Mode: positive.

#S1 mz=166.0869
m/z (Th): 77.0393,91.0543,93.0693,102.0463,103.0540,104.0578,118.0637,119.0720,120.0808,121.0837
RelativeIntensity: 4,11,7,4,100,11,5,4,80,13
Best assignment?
Tentatively Phenylalanine, NC(Cc1ccccc1)C(=O)O (C9H11NO2, [M+H]+). (p = 0.68). It comes off at 33 s.
Peaks:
- 77.0393 C6H5+ loss of C3H7NO2
- 91.0543 C7H7+ loss of C2H5NO2
- 93.0693 C7H9+ loss of C2H3NO2
- 103.0540 C8H7+ loss of CH5NO2
- 120.0808 C8H10N+ loss of CH2O2
Possible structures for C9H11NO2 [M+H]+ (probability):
- Phenylalanine, NC(Cc1ccccc1)C(=O)O 0.68
- none of these 0.32

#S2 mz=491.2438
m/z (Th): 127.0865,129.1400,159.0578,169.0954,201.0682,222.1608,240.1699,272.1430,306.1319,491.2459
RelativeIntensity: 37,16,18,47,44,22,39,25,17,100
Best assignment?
Formula: undetermined. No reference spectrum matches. It comes off at 29 s.

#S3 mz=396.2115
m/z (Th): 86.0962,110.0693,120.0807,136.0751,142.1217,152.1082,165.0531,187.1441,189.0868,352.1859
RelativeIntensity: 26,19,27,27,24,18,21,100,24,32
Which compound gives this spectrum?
Best ion formula, uncertain: C19H30N3O6+. This scan alone may not settle the call. (p = 0.76). It comes off at 109 s.
Peaks:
- 86.0962 C5H12N+
- 120.0807 C8H10N+
- 136.0751 C8H10NO+
- 142.1217 C8H16NO+
- 152.1082 C9H14NO+
- 165.0531 C7H7N3O2+•
- 187.1441 C9H19N2O2+
- 189.0868 C7H13N2O4+
- 352.1859 C17H26N3O5+ loss of C2H4O
Possible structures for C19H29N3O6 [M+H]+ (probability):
- Thr-Ile-Tyr, CCC(C)C(NC(=O)C(N)C(C)O)C(=O)NC(Cc1ccc(O)cc1)C(=O)O 0.11
- Leu-Thr-Tyr, CC(C)CC(N)C(=O)NC(C(=O)NC(Cc1ccc(O)cc1)C(=O)O)C(C)O 0.03
- none of these 0.86

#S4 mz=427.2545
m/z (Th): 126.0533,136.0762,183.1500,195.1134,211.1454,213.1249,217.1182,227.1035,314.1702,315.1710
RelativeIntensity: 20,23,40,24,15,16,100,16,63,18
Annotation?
Best ion formula, uncertain: C20H35N4O6+. (p = 0.57). It comes off at 97 s.
Peaks:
- 126.0533 C4H6N4O+•
- 136.0762 C8H10NO+
- 183.1500 C10H19N2O+
- 195.1134 C10H15N2O2+
- 211.1454 C11H19N2O2+
- 213.1249 C10H17N2O3+
- 217.1182 C9H17N2O4+
- 227.1035 C10H15N2O4+
- 314.1702 C14H24N3O5+
Possible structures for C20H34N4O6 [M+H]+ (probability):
- CCC(C)C(N)C(=O)N1CCCC1C(=O)N1CCCC1C(=O)NC(C(=O)O)C(C)O (in silico) 0.06
- CC(C)CC(N)C(=O)N1CCCC1C(=O)N1CCCC1C(=O)NC(C(=O)O)C(C)O (in silico) 0.04
- none of these 0.90

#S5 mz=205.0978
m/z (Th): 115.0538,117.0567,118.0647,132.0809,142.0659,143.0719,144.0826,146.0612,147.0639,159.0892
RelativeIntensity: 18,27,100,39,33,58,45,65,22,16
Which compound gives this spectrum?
Tentatively Tryptophan, NC(Cc1c[nH]c2ccccc12)C(=O)O (C11H12N2O2, [M+H]+). Likely class: Indoles and derivatives. (p = 0.69). It comes off at 65 s.
Peaks:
- 115.0538 C9H7+ loss of C2H6N2O2
- 117.0567 C8H7N+•
- 118.0647 C8H8N+ loss of C3H5NO2
- 132.0809 C9H10N+ loss of C2H3NO2
- 142.0659 C10H8N+ loss of CH5NO2
- 146.0612 C9H8NO+ loss of C2H5NO
Possible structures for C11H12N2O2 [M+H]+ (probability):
- Tryptophan, NC(Cc1c[nH]c2ccccc12)C(=O)O 0.69
- none of these 0.31

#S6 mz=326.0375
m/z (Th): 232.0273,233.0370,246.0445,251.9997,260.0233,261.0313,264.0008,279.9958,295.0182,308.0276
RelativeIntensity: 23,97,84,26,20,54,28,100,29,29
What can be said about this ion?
Likely Urothion, CSc1c(C(O)CO)sc2nc3nc(N)[nH]c(=O)c3nc12 (C11H11N5O3S2, [M+H]+). (p = 0.77). It comes off at 100 s.
Peaks:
- 232.0273 C9H6N5OS+ loss of C2H6O2S
- 246.0445 C10H8N5OS+ loss of CH4O2S
- 251.9997 C8H6N5OS2+ loss of C3H6O2
- 260.0233 C10H6N5O2S+ loss of CH6OS
- 261.0313 C10H7N5O2S+•
- 264.0008 C9H6N5OS2+ loss of C2H6O2
- 279.9958 C9H6N5O2S2+ loss of C2H6O
- 295.0182 C10H9N5O2S2+•
- 308.0276 C11H10N5O2S2+ loss of H2O
Possible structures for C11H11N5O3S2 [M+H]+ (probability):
- Urothion, CSc1c(C(O)CO)sc2nc3nc(N)[nH]c(=O)c3nc12 0.77
- none of these 0.23

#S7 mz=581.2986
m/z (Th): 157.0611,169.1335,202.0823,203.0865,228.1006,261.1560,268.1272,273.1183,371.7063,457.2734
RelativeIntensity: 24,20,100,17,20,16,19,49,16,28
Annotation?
Formula: undetermined. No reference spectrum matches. It comes off at 110 s.

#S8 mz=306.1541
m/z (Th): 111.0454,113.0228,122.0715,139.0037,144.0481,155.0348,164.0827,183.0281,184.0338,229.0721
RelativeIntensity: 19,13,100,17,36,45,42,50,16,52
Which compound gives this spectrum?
Best ion formula, uncertain: C13H24NO7+. This scan alone may not settle the call. It comes off at 35 s.

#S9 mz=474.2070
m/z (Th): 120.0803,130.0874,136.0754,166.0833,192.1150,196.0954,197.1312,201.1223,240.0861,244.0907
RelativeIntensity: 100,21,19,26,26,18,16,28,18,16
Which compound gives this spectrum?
Low-mass fragments fit 130.0874 C6H12NO2+, 120.0803 C8H10N+. Possible markers: 120.0803 (phenylalanine immonium). Formula: undetermined. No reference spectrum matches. It comes off at 105 s.

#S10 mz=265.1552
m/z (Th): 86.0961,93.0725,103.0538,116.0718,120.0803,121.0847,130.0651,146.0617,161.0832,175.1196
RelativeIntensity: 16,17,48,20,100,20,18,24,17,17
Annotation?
Likely formula C14H20N2O3 ([M+H]+, ion C14H21N2O3+). (p = 0.79). It comes off at 108 s.
Peaks:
- 86.0961 C5H12N+
- 103.0538 C8H7+
- 116.0718 C5H10NO2+
- 120.0803 C8H10N+
- 130.0651 C9H8N+
- 161.0832 C10H11NO+•

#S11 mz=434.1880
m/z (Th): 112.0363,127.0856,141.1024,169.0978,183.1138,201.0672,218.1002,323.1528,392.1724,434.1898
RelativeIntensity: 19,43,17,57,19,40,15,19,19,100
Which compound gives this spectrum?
Likely formula C17H31N5O4S2 ([M+H]+, ion C17H32N5O4S2+). This scan alone may not settle the call. (p = 0.80). It comes off at 30 s.
Peaks:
- 141.1024 C7H13N2O+
- 169.0978 C8H13N2O2+
- 183.1138 C9H15N2O2+
- 201.0672 C11H9N2O2+
- 218.1002 C13H16NS+
- 323.1528 C15H23N4O2S+
- 434.1898 C17H32N5O4S2+ (precursor)

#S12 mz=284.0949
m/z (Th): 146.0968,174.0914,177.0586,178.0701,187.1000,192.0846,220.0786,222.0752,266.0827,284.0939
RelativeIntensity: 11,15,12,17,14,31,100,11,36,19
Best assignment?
Likely formula C13H17NO4S ([M+H]+, ion C13H18NO4S+). (p = 0.87). It comes off at 105 s.
Peaks:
- 146.0968 C10H12N+
- 174.0914 C11H12NO+
- 177.0586 C7H13O3S+
- 187.1000 C12H13NO+•
- 192.0846 C11H14NS+ loss of C2H4O4
- 220.0786 C12H14NOS+ loss of CH2O2 + H2O
- 222.0752 C11H12NO4+ loss of C2H6S
- 284.0939 C13H18NO4S+ (precursor)

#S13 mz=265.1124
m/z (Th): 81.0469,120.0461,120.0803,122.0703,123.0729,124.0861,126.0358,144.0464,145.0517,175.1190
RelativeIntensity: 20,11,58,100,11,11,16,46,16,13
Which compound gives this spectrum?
Best ion formula, uncertain: C12H17N4OS+. Likely class: Diazines. (p = 0.89). It comes off at 39 s.
Peaks:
- 120.0803 C8H10N+
- 122.0703 C6H8N3+
- 124.0861 C6H10N3+

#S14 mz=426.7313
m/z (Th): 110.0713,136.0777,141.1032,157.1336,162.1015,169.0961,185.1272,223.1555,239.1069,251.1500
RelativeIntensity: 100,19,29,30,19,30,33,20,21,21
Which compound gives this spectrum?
Low-mass fragments fit 141.1032 C7H13N2O+. Formula: undetermined. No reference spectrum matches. It comes off at 110 s.

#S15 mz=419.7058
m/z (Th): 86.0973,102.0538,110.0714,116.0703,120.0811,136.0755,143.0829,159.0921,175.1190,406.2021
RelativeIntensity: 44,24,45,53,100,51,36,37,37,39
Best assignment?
Low-mass fragments fit 120.0811 C8H10N+, 116.0703 C5H10NO2+, 86.0973 C5H12N+. Possible markers: 120.0811 (phenylalanine immonium), 86.0973 (leucine or isoleucine immonium). Formula: undetermined. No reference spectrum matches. It comes off at 104 s.

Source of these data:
Sample origin: Mus musculus
MS platform: impact
Material: feces
Genotype: ApoE knockout
Data set: ApoE-Knockout Mice Hypoxia Antibiotics
Accession: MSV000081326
